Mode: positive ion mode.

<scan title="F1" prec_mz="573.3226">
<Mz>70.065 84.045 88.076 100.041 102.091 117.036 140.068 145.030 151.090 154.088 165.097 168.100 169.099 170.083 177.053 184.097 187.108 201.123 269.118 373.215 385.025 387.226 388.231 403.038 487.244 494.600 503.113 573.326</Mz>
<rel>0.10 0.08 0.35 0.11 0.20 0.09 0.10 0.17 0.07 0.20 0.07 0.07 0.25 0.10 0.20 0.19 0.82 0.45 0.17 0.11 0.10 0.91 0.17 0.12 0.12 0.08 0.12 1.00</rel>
<assignment>"C4H8N+" "C4H6NO+" "C4H10NO+" "C4H6NO2+" "C5H12NO+" "" "" "C9H5O2+" "" "C8H12NO2+" "C4H13N4O3+" "" "C8H13N2O2+" "C8H12NO3+" "" "C9H14NO3+" "C8H15N2O3+" "C9H17N2O3+" "" "" "" "" "" "" "C21H35N4O9+" "" "" "C25H45N6O9+ (precursor)"</assignment>
</scan>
Likely O=C1CCC(=O)N(O)CCCCCNC(=O)CCC(=O)N(O)CCCCNC(=O)CCC(=O)N(O)CCCCN1 (C25H44N6O9, [M+H]+). Retention time: 1.9 min.
Possible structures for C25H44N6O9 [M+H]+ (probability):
  O=C1CCC(=O)N(O)CCCCCNC(=O)CCC(=O)N(O)CCCCNC(=O)CCC(=O)N(O)CCCCN1: 85%
  none of these: 15%

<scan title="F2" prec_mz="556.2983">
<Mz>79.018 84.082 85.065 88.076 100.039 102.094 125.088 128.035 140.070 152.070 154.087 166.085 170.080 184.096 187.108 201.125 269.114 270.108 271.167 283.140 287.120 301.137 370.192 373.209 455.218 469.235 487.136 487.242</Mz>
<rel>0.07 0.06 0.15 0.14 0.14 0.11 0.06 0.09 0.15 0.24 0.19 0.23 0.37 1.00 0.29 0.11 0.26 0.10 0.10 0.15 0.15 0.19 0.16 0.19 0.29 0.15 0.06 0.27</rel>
<assignment>"C5H3O+" "C5H10N+" "C5H9O+" "C4H10NO+" "C4H6NO2+" "" "" "C5H6NO3+" "C7H10NO2+" "C8H10NO2+" "C8H12NO2+" "C9H12NO2+" "" "C9H14NO3+" "C8H15N2O3+" "C9H17N2O3+" "C12H17N2O5+" "C11H16N3O5+" "" "" "" "" "C12H28N5O8+" "" "C20H31N4O8+" "" "" "C21H35N4O9+"</assignment>
</scan>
Tentative composition C25H42N5O9+. This ion alone may not settle the call. Retention time: 2.0 min.

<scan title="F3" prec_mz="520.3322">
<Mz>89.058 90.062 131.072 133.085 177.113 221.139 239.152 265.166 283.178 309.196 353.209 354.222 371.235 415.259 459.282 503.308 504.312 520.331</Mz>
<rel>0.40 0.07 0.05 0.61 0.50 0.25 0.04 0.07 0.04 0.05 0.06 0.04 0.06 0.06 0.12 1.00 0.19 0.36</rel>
<assignment>"C4H9O2+ (piece *CCOCCO)" "" "C6H11O3+" "C6H13O3+ (piece *CCOCCOCCO)" "C8H17O4+ (piece *CCOCCOCCOCCO)" "C10H21O5+ (piece *CCOCCOCCOCCOCCO)" "" "C12H25O6+ (piece *CCOCCOCCOCCOCCOCCO)" "" "" "" "" "" "" "C20H43O11+ (piece *OCCOCCOCCOCCOCCOCCOCCOCCOCCOCCO)" "C22H47O12+" "" "C22H50NO12+ (precursor)"</assignment>
</scan>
Likely undecaethylene glycol, OCCOCCOCCOCCOCCOCCOCCOCCOCCOCCOCCO (C22H46O12, [M+NH4]+). Retention time: 2.1 min.
Possible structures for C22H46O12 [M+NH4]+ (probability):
  undecaethylene glycol, OCCOCCOCCOCCOCCOCCOCCOCCOCCOCCOCCO: 84%
  none of these: 16%

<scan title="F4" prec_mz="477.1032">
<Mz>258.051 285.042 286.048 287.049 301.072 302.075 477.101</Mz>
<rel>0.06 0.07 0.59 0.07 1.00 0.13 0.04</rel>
<assignment>"" "" "" "" "C16H13O6+" "" "C22H21O12+ (precursor)"</assignment>
</scan>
Tentatively Chrysoeriol glucuronide, COc1cc(-c2cc(=O)c3c(O)cc(OC4OC(C(=O)O)C(O)C(O)C4O)cc3o2)ccc1O or a related isomer (C22H20O12, [M+H]+). Class: Flavonoids. Retention time: 2.4 min.
Possible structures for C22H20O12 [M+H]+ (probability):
  Chrysoeriol glucuronide, COc1cc(-c2cc(=O)c3c(O)cc(OC4OC(C(=O)O)C(O)C(O)C4O)cc3o2)ccc1O: 26%
  Diosmetin 7-glucuronide, COc1ccc(-c2cc(=O)c3c(O)cc(OC4OC(C(=O)O)C(O)C(O)C4O)cc3o2)cc1O: 17%
  none of these: 57%

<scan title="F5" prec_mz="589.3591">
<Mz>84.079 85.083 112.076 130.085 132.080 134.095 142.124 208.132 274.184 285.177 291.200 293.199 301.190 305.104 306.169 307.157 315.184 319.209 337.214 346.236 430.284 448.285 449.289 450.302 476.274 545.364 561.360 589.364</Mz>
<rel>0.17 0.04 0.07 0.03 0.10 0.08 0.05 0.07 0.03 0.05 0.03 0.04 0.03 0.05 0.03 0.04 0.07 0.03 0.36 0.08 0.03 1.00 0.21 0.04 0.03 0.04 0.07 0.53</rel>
<assignment>"C5H10N+" "" "C6H10NO+" "" "C9H10N+" "C9H12N+" "C8H16NO+" "" "" "C9H25N4O6+" "" "" "" "" "" "" "" "" "" "" "" "" "" "" "" "" "C30H49N4O6+" "C31H49N4O7+ (precursor)"</assignment>
</scan>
Tentative composition C31H49N4O7+. A better scan would help confirm this. Retention time: 2.5 min.

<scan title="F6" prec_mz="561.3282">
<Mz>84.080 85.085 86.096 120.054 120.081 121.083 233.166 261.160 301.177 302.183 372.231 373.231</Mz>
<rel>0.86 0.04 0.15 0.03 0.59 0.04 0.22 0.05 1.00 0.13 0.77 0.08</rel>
<assignment>"C5H10N+" "" "C5H12N+" "" "C8H10N+" "" "C14H21N2O+" "C15H21N2O2+" "" "" "" ""</assignment>
</scan>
Tentative composition C29H45N4O7+. Retention time: 2.6 min.

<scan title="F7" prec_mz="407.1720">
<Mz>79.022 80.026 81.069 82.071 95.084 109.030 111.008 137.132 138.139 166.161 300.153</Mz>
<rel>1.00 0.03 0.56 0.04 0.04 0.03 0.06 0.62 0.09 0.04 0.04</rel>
<assignment>"" "" "C6H9+" "" "" "" "C5H3O3+" "C10H17+" "" "" ""</assignment>
</scan>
Tentative composition C21H27O8+. This ion alone may not settle the call. Retention time: 3.0 min.

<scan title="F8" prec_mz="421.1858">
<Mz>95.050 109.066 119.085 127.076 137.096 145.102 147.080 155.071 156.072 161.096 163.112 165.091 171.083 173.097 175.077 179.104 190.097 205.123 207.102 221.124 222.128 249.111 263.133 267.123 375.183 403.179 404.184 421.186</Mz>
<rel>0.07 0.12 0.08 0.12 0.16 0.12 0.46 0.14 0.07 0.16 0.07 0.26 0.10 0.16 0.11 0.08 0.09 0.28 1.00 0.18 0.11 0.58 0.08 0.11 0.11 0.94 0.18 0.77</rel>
<assignment>"C6H7O+" "C7H9O+" "C9H11+" "C7H11O2+" "C9H13O+" "C11H13+" "C10H11O+" "C8H11O3+" "" "C11H13O+" "C11H15O+" "C10H13O2+" "" "C12H13O+" "C11H11O2+" "" "" "C13H17O2+" "C12H15O3+" "" "" "C14H17O4+" "" "C14H19O5+" "C21H27O6+" "C22H27O7+" "" "C22H29O8+ (precursor)"</assignment>
</scan>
Tentative composition C22H29O8+. Retention time: 3.0 min.

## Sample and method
Acquired on: Maxis II HD Bruker q-TOF
Run type: standard
Material: (E)-5-(4-methoxy-5-methyl-6-oxopyran-2-yl)-3-methylhex-4-enoic acid
Project: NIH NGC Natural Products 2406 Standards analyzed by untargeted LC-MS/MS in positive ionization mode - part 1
